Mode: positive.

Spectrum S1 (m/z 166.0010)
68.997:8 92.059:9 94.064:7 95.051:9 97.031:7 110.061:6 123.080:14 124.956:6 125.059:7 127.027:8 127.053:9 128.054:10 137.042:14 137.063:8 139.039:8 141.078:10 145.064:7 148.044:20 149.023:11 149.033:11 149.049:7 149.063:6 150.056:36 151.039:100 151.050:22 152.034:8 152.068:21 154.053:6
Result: No formula scored well. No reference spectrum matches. RT 2.5 min.

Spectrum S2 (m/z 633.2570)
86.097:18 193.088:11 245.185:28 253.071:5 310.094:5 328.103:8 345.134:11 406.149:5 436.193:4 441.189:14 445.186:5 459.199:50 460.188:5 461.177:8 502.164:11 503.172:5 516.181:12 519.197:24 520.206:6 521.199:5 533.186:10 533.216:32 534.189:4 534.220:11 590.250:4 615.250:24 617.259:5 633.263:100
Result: Low-mass fragments fit 86.097 C5H12N+. No formula scored well. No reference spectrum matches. RT 2.6 min.

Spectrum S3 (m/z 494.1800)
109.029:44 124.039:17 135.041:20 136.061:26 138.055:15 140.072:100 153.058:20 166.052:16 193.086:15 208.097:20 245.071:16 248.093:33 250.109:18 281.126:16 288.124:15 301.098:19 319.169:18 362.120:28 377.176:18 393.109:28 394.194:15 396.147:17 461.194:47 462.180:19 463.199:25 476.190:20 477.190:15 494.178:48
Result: Low-mass fragments fit 138.055 C7H8NO2+, 109.029 C6H5O2+. No formula scored well. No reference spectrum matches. RT 2.6 min.

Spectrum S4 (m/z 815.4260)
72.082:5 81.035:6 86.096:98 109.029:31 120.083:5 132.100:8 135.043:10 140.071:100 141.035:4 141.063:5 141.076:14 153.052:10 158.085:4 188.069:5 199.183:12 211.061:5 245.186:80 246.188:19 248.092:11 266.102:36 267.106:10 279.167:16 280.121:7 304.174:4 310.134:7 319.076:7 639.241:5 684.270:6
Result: Low-mass fragments fit 109.029 C6H5O2+, 86.096 C5H12N+. No formula scored well. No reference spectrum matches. RT 2.6 min.

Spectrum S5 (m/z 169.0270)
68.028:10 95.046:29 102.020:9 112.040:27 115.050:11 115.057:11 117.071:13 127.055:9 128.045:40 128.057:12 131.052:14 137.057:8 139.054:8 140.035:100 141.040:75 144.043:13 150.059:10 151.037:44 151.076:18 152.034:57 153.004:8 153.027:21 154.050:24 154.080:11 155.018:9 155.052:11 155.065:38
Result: No formula scored well. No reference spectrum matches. RT 2.6 min.

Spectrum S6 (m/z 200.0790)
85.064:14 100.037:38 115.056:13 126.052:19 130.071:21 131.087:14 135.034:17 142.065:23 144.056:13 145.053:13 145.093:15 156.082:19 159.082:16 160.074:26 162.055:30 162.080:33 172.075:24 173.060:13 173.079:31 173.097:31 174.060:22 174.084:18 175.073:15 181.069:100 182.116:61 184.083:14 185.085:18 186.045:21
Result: Low-mass fragments fit 144.056 C8H6N3+. No formula scored well. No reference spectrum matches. RT 2.6 min.

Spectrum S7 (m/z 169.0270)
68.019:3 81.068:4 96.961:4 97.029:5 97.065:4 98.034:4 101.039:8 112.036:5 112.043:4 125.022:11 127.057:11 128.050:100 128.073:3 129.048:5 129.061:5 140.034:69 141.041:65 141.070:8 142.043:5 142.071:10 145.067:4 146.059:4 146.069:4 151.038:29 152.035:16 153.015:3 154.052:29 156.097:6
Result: Low-mass fragments fit 101.039 C8H5+. No formula scored well. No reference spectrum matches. RT 2.6 min.

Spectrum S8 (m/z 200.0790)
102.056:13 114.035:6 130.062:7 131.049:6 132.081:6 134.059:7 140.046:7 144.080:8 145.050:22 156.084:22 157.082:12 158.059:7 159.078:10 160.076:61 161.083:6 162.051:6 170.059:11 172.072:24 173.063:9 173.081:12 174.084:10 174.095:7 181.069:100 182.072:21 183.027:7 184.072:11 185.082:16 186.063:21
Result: Low-mass fragments fit 132.081 C9H10N+. No formula scored well. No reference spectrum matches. RT 2.6 min.

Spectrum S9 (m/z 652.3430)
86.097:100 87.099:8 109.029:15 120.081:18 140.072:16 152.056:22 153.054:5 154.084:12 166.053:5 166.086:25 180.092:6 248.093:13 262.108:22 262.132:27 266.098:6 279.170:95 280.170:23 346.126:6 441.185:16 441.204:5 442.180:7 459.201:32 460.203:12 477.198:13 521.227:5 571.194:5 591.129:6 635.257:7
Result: Low-mass fragments fit 120.081 C8H10N+, 109.029 C6H5O2+, 86.097 C5H12N+. No formula scored well. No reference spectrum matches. RT 2.7 min.

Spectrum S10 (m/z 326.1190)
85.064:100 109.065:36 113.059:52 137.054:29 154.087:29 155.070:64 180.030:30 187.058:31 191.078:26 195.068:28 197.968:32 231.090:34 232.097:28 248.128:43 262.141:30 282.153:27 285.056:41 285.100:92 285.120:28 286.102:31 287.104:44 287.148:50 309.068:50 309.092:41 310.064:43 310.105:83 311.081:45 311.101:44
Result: Losses from the precursor: NH3 to 309.092. Low-mass fragments fit 154.087 C8H12NO2+, 109.065 C7H9O+. No formula scored well. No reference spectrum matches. RT 2.7 min.

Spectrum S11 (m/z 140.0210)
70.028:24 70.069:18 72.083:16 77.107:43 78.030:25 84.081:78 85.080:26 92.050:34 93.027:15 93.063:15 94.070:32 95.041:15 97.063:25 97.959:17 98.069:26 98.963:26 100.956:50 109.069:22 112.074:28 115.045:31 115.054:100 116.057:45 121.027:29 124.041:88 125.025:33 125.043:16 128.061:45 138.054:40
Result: No formula scored well. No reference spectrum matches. RT 2.7 min.

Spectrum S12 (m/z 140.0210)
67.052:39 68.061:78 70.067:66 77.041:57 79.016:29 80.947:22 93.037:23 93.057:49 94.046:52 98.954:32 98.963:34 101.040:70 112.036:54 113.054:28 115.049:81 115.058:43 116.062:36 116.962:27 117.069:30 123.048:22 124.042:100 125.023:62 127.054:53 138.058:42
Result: Losses from the precursor: C3H9N to 80.947. No formula scored well. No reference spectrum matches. RT 2.7 min.

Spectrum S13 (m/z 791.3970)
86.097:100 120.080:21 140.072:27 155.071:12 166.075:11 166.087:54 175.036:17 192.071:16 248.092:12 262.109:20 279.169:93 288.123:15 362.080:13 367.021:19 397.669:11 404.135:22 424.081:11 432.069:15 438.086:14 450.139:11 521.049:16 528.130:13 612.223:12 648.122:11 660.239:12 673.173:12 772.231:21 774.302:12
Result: Low-mass fragments fit 155.071 C8H11O3+, 140.072 C7H10NO2+, 86.097 C5H12N+. No formula scored well. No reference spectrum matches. RT 2.8 min.

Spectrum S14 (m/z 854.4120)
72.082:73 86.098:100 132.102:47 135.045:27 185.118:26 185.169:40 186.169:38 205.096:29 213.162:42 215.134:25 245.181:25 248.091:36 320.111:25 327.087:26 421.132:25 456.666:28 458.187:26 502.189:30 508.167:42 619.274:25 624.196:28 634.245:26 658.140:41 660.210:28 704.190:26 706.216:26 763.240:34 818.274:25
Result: Low-mass fragments fit 72.082 C4H10N+. No formula scored well. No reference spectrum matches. RT 2.8 min.

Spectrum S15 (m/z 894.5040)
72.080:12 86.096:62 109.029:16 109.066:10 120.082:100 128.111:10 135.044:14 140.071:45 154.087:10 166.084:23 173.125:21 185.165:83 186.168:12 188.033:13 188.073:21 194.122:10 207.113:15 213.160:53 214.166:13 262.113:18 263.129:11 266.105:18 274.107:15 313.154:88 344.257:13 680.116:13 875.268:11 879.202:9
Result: Low-mass fragments fit 154.087 C8H12NO2+, 140.071 C7H10NO2+, 120.082 C8H10N+, 109.066 C7H9O+, 109.029 C6H5O2+, 86.096 C5H12N+. No formula scored well. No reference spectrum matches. RT 2.8 min.

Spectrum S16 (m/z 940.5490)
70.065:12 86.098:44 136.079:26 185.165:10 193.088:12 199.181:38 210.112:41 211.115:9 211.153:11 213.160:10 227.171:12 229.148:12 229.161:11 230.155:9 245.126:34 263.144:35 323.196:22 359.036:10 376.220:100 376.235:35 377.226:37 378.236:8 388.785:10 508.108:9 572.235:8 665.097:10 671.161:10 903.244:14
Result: Low-mass fragments fit 70.065 C4H8N+. No formula scored well. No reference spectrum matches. RT 2.9 min.

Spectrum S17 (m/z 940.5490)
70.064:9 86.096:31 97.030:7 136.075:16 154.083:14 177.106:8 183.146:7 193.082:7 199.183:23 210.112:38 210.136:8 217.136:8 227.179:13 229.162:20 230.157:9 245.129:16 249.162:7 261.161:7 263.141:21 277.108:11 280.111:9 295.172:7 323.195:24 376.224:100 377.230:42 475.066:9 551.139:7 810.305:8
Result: Low-mass fragments fit 86.096 C5H12N+. No formula scored well. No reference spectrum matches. RT 2.9 min.

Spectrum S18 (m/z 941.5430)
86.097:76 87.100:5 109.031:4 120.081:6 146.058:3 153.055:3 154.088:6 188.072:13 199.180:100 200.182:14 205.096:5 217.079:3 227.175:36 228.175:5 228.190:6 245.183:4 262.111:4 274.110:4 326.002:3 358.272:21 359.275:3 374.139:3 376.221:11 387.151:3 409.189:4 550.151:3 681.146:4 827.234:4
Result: Low-mass fragments fit 120.081 C8H10N+, 86.097 C5H12N+. No formula scored well. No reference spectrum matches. RT 3.0 min.

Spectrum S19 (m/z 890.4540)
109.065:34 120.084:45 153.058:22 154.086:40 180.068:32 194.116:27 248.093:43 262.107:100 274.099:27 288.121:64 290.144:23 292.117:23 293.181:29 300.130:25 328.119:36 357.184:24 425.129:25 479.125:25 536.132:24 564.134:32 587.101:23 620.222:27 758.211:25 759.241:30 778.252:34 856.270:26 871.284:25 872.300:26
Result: Low-mass fragments fit 109.065 C7H9O+. No formula scored well. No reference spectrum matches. RT 3.2 min.

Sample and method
Source: Lecanicillium psalliotae
Mass spectrometer: Xevo TQ MS
Strain: H35
Medium: brown rice
Title: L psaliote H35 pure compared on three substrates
